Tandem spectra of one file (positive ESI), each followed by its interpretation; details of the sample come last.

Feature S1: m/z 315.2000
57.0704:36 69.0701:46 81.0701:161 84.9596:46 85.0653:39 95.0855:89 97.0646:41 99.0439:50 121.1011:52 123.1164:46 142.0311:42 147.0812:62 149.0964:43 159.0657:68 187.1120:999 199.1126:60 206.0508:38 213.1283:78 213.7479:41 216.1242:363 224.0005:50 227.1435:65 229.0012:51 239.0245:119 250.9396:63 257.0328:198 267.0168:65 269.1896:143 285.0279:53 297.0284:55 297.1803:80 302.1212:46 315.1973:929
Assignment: Low-mass fragments fit 95.0855 C7H11+, 81.0701 C6H9+. No confident formula. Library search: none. RT 46 s.

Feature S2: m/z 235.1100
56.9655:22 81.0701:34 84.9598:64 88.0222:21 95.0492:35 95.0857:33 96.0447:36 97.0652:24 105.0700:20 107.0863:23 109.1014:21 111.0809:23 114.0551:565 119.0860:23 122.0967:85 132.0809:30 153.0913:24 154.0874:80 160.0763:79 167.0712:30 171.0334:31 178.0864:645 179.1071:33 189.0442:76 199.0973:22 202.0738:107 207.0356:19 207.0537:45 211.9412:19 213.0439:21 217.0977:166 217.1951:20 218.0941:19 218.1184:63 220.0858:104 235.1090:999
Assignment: Low-mass fragments fit 114.0551 C5H8NO2+, 96.0447 C5H6NO+, 95.0857 C7H11+, 81.0701 C6H9+. No confident formula. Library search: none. RT 74 s.

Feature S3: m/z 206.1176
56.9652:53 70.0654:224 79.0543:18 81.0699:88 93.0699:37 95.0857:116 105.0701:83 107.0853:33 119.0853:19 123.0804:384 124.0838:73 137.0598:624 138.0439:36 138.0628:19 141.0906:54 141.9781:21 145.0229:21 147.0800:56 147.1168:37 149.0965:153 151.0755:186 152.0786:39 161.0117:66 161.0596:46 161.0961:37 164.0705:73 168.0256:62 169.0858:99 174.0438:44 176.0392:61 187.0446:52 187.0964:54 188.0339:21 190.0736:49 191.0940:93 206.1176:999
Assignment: Ion formula probably C12H16NO2+. Confidence 0.81. RT 90 s.
Fragment ions: m/z 206.1176 precursor; m/z 191.0940 C11H13NO2+•; m/z 164.0705 C9H10NO2+; m/z 161.0961 C11H13O+; m/z 161.0596 C10H9O2+; m/z 151.0755 C9H11O2+; m/z 149.0965 C10H13O+; m/z 147.1168 C11H15+; m/z 147.0800 C10H11O+; m/z 141.0906 C8H13O2+; m/z 137.0598 C8H9O2+; m/z 123.0804 C8H11O+; m/z 107.0853 C8H11+; m/z 105.0701 C8H9+; m/z 95.0857 C7H11+; m/z 93.0699 C7H9+; m/z 81.0699 C6H9+; m/z 70.0654 C4H8N+

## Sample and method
Organism: Homo sapiens
Acquired on: Q Exactive
Clinical group: healthy
Method: C18 positive ESI, Q Exactive
Material: anal region
Extract: ethanol-water (9:1)
Project: Amerindians UrbanizationGradient
